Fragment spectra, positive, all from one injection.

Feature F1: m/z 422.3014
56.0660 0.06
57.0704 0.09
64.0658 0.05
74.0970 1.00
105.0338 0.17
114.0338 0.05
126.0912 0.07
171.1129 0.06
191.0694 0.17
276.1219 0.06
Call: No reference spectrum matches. Formula candidates: C23H40N3O4+, score 0.89. Top candidate: [M+H]+ of C23H39N3O4. If C23H40N3O4+: fragments: 171.1129 C8H15N2O2+, 126.0912 C7H12NO+, 105.0338 C7H5O+, 74.0970 C4H12N+, 57.0704 C4H9+. Elutes at 8.9 min.

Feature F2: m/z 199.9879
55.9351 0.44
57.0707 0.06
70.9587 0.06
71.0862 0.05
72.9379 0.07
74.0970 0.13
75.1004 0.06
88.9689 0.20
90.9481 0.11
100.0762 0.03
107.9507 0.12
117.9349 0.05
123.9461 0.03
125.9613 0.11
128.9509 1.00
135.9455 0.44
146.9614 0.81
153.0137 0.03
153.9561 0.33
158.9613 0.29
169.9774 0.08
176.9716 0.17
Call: Likely inorganic or metal-containing ion. Elutes at 8.9 min.

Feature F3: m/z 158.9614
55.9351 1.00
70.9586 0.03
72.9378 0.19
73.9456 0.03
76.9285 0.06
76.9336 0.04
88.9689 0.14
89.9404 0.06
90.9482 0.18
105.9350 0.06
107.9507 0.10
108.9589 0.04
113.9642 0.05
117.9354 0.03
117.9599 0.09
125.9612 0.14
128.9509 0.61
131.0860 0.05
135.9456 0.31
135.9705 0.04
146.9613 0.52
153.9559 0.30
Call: Likely inorganic or metal-containing ion. Elutes at 9.0 min.

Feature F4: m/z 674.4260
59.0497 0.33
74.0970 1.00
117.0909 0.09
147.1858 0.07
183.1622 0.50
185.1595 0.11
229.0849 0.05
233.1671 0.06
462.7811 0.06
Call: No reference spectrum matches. No confident formula. Small ions: 117.0909 C6H13O2+, 74.0970 C4H12N+, 59.0497 C3H7O+. Elutes at 9.0 min.

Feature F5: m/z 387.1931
55.0548 0.03
57.0706 0.19 = C4H9+
71.0498 0.17 = C4H7O+
74.0969 0.03
83.0497 0.27 = C5H7O+
101.0601 0.12 = C5H9O2+
147.1168 0.02
175.0155 1.00
181.0258 0.02
219.8800 0.04
227.0471 0.06
231.0781 0.14
275.0678 0.18 = C13H11N2O5+
331.1303 0.90 = C17H19N2O5+
387.1918 0.04 = C21H27N2O5+ (precursor)
Call: Tentative composition C21H27N2O5+. Elutes at 9.1 min.

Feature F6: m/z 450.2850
57.0705 0.06 = C4H9+
74.0970 1.00 = C4H12N+
74.9897 0.04
80.9481 0.04
219.0351 0.10
219.0609 0.20
303.3251 0.06
Call: Tentative composition C25H40NO6+. A better scan would help confirm this. Elutes at 8.9 min.

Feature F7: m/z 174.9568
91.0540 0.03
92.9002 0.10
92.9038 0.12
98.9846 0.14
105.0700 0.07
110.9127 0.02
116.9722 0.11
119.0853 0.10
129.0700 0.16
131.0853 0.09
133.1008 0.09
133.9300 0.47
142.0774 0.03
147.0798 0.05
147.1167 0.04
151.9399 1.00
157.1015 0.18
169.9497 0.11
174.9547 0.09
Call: Likely inorganic or metal-containing ion. Elutes at 8.9 min.

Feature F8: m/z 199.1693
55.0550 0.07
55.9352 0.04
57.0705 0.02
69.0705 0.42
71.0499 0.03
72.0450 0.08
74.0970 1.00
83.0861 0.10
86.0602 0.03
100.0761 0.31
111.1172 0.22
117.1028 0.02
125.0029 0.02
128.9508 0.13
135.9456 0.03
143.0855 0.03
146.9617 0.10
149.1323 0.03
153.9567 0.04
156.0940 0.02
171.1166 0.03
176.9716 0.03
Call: The ion is C12H23O2+. Much of the strong signal is not assigned to this ion. Elutes at 9.1 min.

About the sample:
Source given for the study: environmental samples
Instrument: Q Exactive
Material: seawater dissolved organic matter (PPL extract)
Setting: CTD cast seawater
Method: LC-MS/MS positive mode, Q Exactive
Project: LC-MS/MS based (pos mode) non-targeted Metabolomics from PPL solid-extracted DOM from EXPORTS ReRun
